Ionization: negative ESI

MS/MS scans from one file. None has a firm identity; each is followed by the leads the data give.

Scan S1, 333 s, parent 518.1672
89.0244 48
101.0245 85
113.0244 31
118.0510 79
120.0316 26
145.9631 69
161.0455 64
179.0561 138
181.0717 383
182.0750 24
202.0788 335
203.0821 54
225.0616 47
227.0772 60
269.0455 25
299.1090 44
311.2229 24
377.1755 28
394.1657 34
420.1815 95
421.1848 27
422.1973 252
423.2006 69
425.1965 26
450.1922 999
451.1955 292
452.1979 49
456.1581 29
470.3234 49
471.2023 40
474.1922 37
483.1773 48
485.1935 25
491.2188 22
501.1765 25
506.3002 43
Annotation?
Low-mass fragments fit 161.0455 C6H9O5-, 118.0510 C4H8NO3-, 101.0245 C4H5O3-. Formula: undetermined. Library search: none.

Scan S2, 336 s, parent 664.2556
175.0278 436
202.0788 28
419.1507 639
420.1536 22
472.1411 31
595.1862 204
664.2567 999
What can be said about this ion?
Tentative formulas, best first: C39H38NO9- (score 0.83, explains 94%). If right, neutral C39H39NO9, [M-H]-. Assuming C39H38NO9-: assigned ions: 472.1411 C27H22NO7-, 419.1507 C25H23O6-. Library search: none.

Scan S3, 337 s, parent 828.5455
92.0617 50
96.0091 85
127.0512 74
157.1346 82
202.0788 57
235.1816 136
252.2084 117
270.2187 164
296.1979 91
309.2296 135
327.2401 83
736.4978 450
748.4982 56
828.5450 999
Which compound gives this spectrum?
Low-mass fragments fit 157.1346 C8H17N2O-, 127.0512 C5H7N2O2-, 96.0091 C4H2NO2-. Formula: undetermined. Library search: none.

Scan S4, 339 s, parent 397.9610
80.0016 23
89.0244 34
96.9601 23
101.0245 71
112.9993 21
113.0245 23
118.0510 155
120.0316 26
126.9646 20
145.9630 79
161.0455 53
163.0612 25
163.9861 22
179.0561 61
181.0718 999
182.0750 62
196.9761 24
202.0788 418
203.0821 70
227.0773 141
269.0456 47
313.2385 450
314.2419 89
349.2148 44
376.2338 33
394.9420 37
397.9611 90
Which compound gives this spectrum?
Low-mass fragments fit 161.0455 C6H9O5-, 118.0510 C4H8NO3-, 101.0245 C4H5O3-. Formula: undetermined. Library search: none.

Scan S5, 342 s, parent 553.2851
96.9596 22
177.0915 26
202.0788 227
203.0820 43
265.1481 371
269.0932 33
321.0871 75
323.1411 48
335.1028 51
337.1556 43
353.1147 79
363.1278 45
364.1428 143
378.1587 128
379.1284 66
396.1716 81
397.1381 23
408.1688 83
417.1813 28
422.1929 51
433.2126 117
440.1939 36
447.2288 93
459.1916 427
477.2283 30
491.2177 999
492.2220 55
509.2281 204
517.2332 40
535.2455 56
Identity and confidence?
The ion is C24H50NaO8S2-. This ion alone may not settle the call.

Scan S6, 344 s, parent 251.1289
207.1389 230 C13H19O2- (loss of CO2)
233.1183 148 C14H17O3- (loss of H2O)
251.1289 999 C14H19O4- precursor
Identity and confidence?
The ion is C14H19O4-. May be an in-source fragment. Confidence 0.95.

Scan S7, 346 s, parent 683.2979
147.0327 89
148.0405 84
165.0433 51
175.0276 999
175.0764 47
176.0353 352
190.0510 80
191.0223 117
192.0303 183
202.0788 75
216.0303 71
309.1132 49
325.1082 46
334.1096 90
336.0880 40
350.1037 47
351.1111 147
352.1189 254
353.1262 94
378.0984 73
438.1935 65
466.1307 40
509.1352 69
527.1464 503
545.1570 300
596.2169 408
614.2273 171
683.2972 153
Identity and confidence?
Tentative formulas, best first: C39H43N2O9- (score 0.31, explains 93%). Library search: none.

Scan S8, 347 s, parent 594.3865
72.0455 66 C3H6NO-
73.0408 46 C2H5N2O-
88.0404 178 C3H6NO2-
98.0248 40
112.0405 40 C5H6NO2-
115.0878 100 C5H11N2O-
129.0670 111 C5H9N2O2-
129.1034 87 C6H13N2O-
139.0877 33
141.0669 24
154.0987 39
155.0826 41 C7H11N2O2-
159.0776 40 C6H11N2O3-
167.1191 40
183.1503 26
193.1347 166 C11H17N2O-
202.0788 30
210.1613 288 C11H20N3O-
211.1446 34
228.1718 321 C11H22N3O2-
267.1827 141 C13H23N4O2-
285.1934 66 C13H25N4O3-
299.1723 31
320.2348 22
323.2090 72 C16H27N4O3-
341.2194 999 C16H29N4O4-
342.2222 22
410.2409 74 C19H32N5O5-
422.2775 26
469.3398 204 C24H45N4O5-
594.3877 439 C30H52N5O7- precursor
What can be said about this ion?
[M-H]- of C30H53N5O7; a weak lead is CCCCCCC(C)C1OC(=O)CNC(=O)C(C)NC(=O)C(CC(C)C)NC(=O)C(C(C)C)NC(=O)CNC(=O)C1C or something close to it. Class: Peptidomimetics. Confidence 0.51.
Possible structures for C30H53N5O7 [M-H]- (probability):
- 30% emericellamide C, CCCCCCCC1OC(=O)C(C)NC(=O)C(C)NC(=O)C(CC(C)C)NC(=O)C(C(C)C)NC(=O)CNC(=O)C1C
- 7% CCCCCCC(C)C1OC(=O)CNC(=O)C(C)NC(=O)C(CC(C)C)NC(=O)C(C(C)C)NC(=O)CNC(=O)C1C
- 6% emericellamide D, CCCCCCC(C)C1CC(=O)NCC(=O)NC(C(C)C)C(=O)NC(CC(C)C)C(=O)NC(C)C(=O)NC(C)C(=O)O1
- 3% CCCCCC(C)C1OC(=O)C(C)NC(=O)C(C)NC(=O)C(CC(C)C)NC(=O)C(C(C)C)NC(=O)CNC(=O)C1C (in silico)
- 54% something else

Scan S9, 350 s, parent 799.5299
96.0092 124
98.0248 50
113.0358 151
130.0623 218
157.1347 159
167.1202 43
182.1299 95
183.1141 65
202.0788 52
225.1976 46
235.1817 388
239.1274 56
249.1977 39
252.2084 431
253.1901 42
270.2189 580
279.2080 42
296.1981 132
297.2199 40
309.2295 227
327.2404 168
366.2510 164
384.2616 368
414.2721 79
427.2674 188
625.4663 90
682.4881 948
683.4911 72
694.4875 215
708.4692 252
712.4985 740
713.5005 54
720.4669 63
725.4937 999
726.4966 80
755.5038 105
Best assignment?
Low-mass fragments fit 157.1347 C8H17N2O-, 113.0358 C4H5N2O2-, 98.0248 C4H4NO2-, 96.0092 C4H2NO2-. Formula: undetermined. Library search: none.

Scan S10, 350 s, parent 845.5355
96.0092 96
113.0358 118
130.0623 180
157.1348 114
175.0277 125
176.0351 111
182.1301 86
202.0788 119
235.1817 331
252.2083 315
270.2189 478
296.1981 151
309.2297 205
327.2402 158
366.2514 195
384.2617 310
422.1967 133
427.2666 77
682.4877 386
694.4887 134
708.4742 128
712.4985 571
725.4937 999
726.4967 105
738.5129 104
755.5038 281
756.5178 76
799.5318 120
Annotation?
Low-mass fragments fit 157.1348 C8H17N2O-, 113.0358 C4H5N2O2-, 96.0092 C4H2NO2-. Formula: undetermined. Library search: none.

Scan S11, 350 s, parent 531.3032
96.9602 59 HO4S-
265.1483 999 C12H25O4S-
Best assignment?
The ion is C24H51O8S2-. Class: Organic sulfuric acids and derivatives. Confidence 0.99.

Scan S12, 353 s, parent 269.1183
172.0528 46 C11H8O2-•
175.0401 63 C10H7O3- (loss of C7H10)
202.0788 21
269.1187 999 C17H17O3- precursor
Best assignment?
Ion C17H17O3-, likely [M-H]- of C17H18O3; structure open. Confidence 0.83.

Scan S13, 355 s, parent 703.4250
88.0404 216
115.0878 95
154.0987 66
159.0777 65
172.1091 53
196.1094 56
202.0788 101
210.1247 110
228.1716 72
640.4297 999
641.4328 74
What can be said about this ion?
Tentative formulas, best first: C32H59N6O11- (score 0.89, explains 93%). Assuming C32H59N6O11-: peaks explained: 228.1716 C11H22N3O2-, 210.1247 C10H16N3O2-, 196.1094 C9H14N3O2-, 172.1091 C7H14N3O2-, 159.0777 C6H11N2O3-, 154.0987 C7H12N3O-, 115.0878 C5H11N2O-, 88.0404 C3H6NO2-. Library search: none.

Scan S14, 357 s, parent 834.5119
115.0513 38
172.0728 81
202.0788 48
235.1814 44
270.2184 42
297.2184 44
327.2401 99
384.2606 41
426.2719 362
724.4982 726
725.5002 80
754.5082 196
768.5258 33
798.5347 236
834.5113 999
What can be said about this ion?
Mass differences fit HCl to 798.5347. Low-mass fragments fit 172.0728 C6H10N3O3-, 115.0513 C4H7N2O2-. Formula: undetermined. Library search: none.

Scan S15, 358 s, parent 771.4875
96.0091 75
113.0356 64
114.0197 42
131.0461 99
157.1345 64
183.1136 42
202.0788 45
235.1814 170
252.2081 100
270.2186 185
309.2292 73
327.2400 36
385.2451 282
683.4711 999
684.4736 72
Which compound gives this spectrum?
Low-mass fragments fit 157.1345 C8H17N2O-, 113.0356 C4H5N2O2-, 96.0091 C4H2NO2-. Formula: undetermined. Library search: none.

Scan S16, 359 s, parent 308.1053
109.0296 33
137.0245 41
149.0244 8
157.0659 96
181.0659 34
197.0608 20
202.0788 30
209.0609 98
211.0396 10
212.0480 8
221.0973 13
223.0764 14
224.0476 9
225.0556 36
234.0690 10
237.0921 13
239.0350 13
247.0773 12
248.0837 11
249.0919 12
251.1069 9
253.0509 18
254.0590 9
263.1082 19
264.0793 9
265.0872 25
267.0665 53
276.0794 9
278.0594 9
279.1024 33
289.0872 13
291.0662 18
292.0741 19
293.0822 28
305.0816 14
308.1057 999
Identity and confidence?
Mass differences fit C2H4O2 to 248.0837. Tentative formulas, best first: C15H19NO4P- (score 0.76, explains 100%). If right, neutral C15H20NO4P, [M-H]-. Assuming C15H19NO4P-: main product ions: 292.0741 C14H15NO4P-, 278.0594 C13H13NO4P-, 276.0794 C14H15NO3P-, 264.0793 C13H15NO3P-, 254.0590 C11H13NO4P-, 224.0476 C10H11NO3P-, 212.0480 C9H11NO3P-, 181.0659 C13H9O-, 157.0659 C11H9O-. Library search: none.
